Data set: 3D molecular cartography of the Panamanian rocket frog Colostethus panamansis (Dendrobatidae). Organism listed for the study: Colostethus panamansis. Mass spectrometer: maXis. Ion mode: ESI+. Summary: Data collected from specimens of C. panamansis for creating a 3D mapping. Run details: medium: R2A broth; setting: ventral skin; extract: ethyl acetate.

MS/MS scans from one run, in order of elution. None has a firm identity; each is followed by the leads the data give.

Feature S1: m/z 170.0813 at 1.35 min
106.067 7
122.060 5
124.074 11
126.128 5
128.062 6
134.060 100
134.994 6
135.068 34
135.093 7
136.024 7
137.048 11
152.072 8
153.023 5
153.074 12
Ion C8H12NO3+, likely [M+H]+ of C8H11NO3; structure open. This scan alone may not settle the call.
Peaks: 122.060 = C7H8NO+ loss of CH4O2; 134.060 = C8H8NO+ loss of 2 H2O; 152.072 = C8H10NO2+ loss of H2O
Ranked candidates for C8H11NO3 [M+H]+: pyridoxine, Cc1ncc(CO)c(CO)c1O, p=0.13; none of these, p=0.87

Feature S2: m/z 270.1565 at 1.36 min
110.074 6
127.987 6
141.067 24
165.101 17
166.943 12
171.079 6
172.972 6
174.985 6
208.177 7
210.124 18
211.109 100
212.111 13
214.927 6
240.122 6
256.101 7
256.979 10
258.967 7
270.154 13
Ion formula probably C11H20N5O3+. This scan alone may not settle the call.
Peaks: 141.067 = C6H9N2O2+; 210.124 = C10H16N3O2+ loss of CH4N2O; 211.109 = C10H15N2O3+ loss of CH5N3; 270.154 = C11H20N5O3+ precursor

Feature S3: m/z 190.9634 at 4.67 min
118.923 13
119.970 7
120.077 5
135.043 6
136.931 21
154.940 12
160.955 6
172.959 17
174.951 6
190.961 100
Likely inorganic or metal-containing ion.

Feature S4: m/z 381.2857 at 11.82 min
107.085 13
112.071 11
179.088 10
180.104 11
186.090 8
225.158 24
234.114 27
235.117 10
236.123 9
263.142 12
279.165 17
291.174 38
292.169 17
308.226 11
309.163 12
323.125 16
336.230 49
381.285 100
Ion formula probably C20H37N4O3+. This scan alone may not settle the call.

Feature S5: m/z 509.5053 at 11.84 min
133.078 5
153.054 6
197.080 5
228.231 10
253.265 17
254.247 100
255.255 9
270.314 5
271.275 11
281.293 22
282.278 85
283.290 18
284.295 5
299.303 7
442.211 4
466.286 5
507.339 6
Likely N-[2-(tetradecanoylamino)ethyl]hexadecanamide, CCCCCCCCCCCCCCCC(=O)NCCNC(=O)CCCCCCCCCCCCC or a close isomer (C32H64N2O2, [M+H]+). Likely class: Fatty Acyls. This scan alone may not settle the call.
Peaks: 228.231 = C14H30NO+; 253.265 = C16H33N2+; 254.247 = C16H32NO+; 270.314 = C18H40N+; 271.275 = C16H35N2O+; 281.293 = C18H37N2+; 282.278 = C18H36NO+; 299.303 = C18H39N2O+
Ranked candidates for C32H64N2O2 [M+H]+: N-[2-(tetradecanoylamino)ethyl]hexadecanamide, CCCCCCCCCCCCCCCC(=O)NCCNC(=O)CCCCCCCCCCCCC, p=0.74; none of these, p=0.26

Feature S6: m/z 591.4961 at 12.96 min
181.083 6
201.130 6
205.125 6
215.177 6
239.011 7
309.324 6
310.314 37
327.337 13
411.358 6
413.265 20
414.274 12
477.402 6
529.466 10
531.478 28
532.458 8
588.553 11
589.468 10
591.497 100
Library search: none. No formula scored well. Losses from the precursor: C2H4O2 to 531.478.

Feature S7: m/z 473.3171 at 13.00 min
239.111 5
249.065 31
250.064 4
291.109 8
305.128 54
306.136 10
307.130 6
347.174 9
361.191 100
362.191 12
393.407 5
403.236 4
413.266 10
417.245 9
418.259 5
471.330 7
Ion C29H46O3P+, likely [M+H]+ of C29H45O3P; structure open. Likely class: Benzene and substituted derivatives. This scan alone may not settle the call.
Peaks: 249.065 = C13H14O3P+; 305.128 = C17H22O3P+; 347.174 = C20H28O3P+; 361.191 = C21H30O3P+; 403.236 = C24H36O3P+ loss of C5H10
Ranked candidates for C29H45O3P [M+H]+: CC(C)(C)c1ccc(OP(C)(=O)Oc2ccc(C(C)(C)C)cc2C(C)(C)C)c(C(C)(C)C)c1, p=0.22; bis(2,4-ditert-butylphenyl) methyl phosphite, COP(Oc1ccc(C(C)(C)C)cc1C(C)(C)C)Oc1ccc(C(C)(C)C)cc1C(C)(C)C, p=0.12; Cc1cc(C(C)(C)C)c(OP(O)Oc2ccc(C(C)(C)C)cc2C(C)(C)C)c(C(C)(C)C)c1, p=0.10; none of these, p=0.56

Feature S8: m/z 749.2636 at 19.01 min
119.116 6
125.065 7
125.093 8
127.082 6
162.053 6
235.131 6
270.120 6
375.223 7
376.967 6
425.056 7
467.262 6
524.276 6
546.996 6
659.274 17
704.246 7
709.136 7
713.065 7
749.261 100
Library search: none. No formula scored well. Losses from the precursor: CH3NO to 704.246. Fragments with one fitting formula: 119.116 C5H15N2O+.

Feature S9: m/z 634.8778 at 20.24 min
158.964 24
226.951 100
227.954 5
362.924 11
Likely inorganic or metal-containing ion.
